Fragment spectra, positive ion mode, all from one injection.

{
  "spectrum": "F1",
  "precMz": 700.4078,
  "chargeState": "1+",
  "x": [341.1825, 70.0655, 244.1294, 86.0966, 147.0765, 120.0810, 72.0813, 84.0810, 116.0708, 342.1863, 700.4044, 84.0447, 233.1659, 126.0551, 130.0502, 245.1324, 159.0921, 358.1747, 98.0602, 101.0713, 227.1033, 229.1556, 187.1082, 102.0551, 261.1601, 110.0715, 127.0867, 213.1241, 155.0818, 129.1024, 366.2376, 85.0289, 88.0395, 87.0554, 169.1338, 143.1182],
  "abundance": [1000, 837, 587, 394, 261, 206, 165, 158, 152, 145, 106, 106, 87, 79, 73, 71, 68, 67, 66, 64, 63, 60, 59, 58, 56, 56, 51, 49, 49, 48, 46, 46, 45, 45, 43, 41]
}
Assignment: Low-mass fragments fit 159.0921 C10H11N2+, 147.0765 C5H11N2O3+, 130.0502 C5H8NO3+, 120.0810 C8H10N+, 116.0708 C5H10NO2+, 102.0551 C4H8NO2+, 101.0713 C4H9N2O+, 86.0966 C5H12N+, 84.0810 C5H10N+, 84.0447 C4H6NO+, 72.0813 C4H10N+, 70.0655 C4H8N+. No confident formula. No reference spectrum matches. It comes off at 147 s.

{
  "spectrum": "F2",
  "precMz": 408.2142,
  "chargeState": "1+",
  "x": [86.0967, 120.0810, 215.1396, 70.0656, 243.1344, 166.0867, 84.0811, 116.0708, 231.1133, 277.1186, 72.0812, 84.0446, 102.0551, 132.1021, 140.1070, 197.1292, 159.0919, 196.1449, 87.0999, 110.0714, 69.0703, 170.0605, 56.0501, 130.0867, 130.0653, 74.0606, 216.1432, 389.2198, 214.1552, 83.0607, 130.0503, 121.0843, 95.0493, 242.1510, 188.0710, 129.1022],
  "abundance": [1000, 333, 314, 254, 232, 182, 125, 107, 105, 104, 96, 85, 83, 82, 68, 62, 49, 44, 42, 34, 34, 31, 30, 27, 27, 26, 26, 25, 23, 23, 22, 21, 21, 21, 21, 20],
  "ion": ["C5H12N+", "C8H10N+", "C10H19N2O3+", "C4H8N+", "C11H19N2O4+", "C9H12NO2+", "C5H10N+", "C5H10NO2+", "C13H15N2O2+", "C14H17N2O4+", "C4H10N+", "C4H6NO+", "C4H8NO2+", "C6H14NO2+", "C8H14NO+", "C10H17N2O2+", "C10H11N2+", "C10H18N3O+", "", "", "", "", "", "", "", "", "", "", "", "", "", "", "", "", "", ""]
}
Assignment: Tentatively Ile-Glu-Phe, CCC(C)C(N)C(=O)NC(CCC(=O)O)C(=O)NC(Cc1ccccc1)C(=O)O or a related isomer (C20H29N3O6, [M+H]+). It comes off at 147 s.
Possible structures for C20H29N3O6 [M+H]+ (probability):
  Ile-Glu-Phe, CCC(C)C(N)C(=O)NC(CCC(=O)O)C(=O)NC(Cc1ccccc1)C(=O)O (0.34)
  Leu-Glu-Phe, CC(C)CC(N)C(=O)NC(CCC(=O)O)C(=O)NC(Cc1ccccc1)C(=O)O (0.09)
  Glu-Ile-Phe, CCC(C)C(NC(=O)C(N)CCC(=O)O)C(=O)NC(Cc1ccccc1)C(=O)O (0.04)
  other (0.53)

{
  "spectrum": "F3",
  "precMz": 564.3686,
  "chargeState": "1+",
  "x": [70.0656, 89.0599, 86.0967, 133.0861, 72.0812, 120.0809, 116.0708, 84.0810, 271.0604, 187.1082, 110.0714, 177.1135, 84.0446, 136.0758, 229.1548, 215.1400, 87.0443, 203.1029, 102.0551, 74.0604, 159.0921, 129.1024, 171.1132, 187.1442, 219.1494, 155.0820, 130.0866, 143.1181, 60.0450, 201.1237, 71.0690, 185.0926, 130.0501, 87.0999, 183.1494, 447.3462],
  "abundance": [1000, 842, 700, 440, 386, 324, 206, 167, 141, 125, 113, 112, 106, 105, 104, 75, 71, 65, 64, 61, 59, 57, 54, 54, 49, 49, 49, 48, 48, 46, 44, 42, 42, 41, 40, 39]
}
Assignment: Low-mass fragments fit 159.0921 C10H11N2+, 120.0809 C8H10N+, 116.0708 C5H10NO2+, 102.0551 C4H8NO2+, 89.0599 C4H9O2+, 87.0443 C4H7O2+, 86.0967 C5H12N+, 84.0810 C5H10N+, 84.0446 C4H6NO+, 74.0604 C3H8NO+, 72.0812 C4H10N+, 70.0656 C4H8N+. No confident formula. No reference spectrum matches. It comes off at 149 s.

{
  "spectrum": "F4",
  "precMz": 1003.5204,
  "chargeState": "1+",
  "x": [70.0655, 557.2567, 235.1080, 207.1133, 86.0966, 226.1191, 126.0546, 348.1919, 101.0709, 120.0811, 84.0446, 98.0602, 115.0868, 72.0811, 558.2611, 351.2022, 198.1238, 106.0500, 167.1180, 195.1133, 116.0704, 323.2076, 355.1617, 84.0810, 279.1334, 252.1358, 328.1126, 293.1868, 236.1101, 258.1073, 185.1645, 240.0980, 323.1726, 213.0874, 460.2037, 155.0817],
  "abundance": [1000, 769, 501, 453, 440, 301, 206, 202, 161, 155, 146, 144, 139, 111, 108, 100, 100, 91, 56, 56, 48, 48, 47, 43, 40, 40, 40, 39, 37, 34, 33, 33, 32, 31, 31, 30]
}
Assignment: Low-mass fragments fit 120.0811 C8H10N+, 115.0868 C5H11N2O+, 106.0500 C3H8NO3+, 101.0709 C4H9N2O+, 86.0966 C5H12N+, 84.0446 C4H6NO+, 72.0811 C4H10N+, 70.0655 C4H8N+. No confident formula. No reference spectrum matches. It comes off at 155 s.

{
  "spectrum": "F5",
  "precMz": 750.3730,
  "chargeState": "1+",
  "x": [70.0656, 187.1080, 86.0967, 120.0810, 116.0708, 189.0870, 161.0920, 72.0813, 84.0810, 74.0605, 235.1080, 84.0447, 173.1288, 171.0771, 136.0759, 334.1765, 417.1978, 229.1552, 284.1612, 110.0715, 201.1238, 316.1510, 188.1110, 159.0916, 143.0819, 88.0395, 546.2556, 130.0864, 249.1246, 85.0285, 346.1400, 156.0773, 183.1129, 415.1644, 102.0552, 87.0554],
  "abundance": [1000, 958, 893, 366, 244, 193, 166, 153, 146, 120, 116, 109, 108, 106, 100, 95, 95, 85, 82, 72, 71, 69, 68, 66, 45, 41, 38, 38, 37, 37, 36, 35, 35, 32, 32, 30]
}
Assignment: Low-mass fragments fit 161.0920 C6H13N2O3+, 159.0916 C10H11N2+, 120.0810 C8H10N+, 116.0708 C5H10NO2+, 86.0967 C5H12N+, 84.0810 C5H10N+, 84.0447 C4H6NO+, 74.0605 C3H8NO+, 72.0813 C4H10N+, 70.0656 C4H8N+. No confident formula. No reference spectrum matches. It comes off at 157 s.

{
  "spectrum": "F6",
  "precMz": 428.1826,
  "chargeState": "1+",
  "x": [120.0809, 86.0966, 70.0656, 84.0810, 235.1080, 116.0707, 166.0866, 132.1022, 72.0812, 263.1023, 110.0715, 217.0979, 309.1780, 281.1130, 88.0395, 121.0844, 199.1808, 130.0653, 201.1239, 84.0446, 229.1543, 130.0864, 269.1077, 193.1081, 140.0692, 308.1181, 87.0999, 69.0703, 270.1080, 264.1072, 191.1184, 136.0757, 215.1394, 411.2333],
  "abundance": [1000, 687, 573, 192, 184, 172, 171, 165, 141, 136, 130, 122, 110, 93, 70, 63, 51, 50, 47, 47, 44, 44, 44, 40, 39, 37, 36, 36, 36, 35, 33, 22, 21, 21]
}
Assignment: Low-mass fragments fit 132.1022 C6H14NO2+, 120.0809 C8H10N+, 116.0707 C5H10NO2+, 88.0395 C3H6NO2+, 86.0966 C5H12N+, 84.0810 C5H10N+, 72.0812 C4H10N+, 70.0656 C4H8N+. Ranked ion formulas (unconfirmed): C22H26N3O6+, score 0.29. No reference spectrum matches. It comes off at 159 s.

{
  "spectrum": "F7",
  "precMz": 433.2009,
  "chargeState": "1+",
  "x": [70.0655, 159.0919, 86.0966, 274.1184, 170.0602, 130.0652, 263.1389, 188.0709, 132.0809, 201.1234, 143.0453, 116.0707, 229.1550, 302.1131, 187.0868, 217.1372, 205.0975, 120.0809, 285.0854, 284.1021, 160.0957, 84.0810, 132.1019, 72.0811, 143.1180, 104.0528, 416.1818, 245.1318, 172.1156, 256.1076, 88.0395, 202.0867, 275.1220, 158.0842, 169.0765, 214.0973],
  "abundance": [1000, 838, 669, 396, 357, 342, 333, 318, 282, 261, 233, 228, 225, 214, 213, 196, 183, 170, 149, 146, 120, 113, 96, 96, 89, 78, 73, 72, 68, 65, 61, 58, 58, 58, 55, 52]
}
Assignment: Low-mass fragments fit 159.0919 C10H11N2+, 143.0453 C5H7N2O3+, 132.0809 C9H10N+, 130.0652 C9H8N+, 120.0809 C8H10N+, 116.0707 C5H10NO2+, 88.0395 C3H6NO2+, 86.0966 C5H12N+, 84.0810 C5H10N+, 72.0811 C4H10N+, 70.0655 C4H8N+. Ranked ion formulas (unconfirmed): C19H33N2O7S+, score 0.13. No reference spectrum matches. It comes off at 160 s.

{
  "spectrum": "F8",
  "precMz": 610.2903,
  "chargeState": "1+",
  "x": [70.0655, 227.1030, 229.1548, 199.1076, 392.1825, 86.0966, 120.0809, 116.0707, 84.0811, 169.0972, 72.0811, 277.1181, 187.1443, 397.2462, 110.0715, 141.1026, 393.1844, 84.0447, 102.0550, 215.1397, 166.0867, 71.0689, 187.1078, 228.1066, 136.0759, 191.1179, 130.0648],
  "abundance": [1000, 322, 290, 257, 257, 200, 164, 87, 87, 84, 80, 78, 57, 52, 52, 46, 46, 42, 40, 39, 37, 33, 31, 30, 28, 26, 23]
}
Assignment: Low-mass fragments fit 120.0809 C8H10N+, 116.0707 C5H10NO2+, 86.0966 C5H12N+, 84.0811 C5H10N+, 72.0811 C4H10N+, 70.0655 C4H8N+. No confident formula. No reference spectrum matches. It comes off at 160 s.

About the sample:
Organism: Mus musculus
MS platform: QExactive
Strain: DBA/2J
Material: feces
Time: 2 weeks
Dataset: Mouse Paroxetine administration
Repository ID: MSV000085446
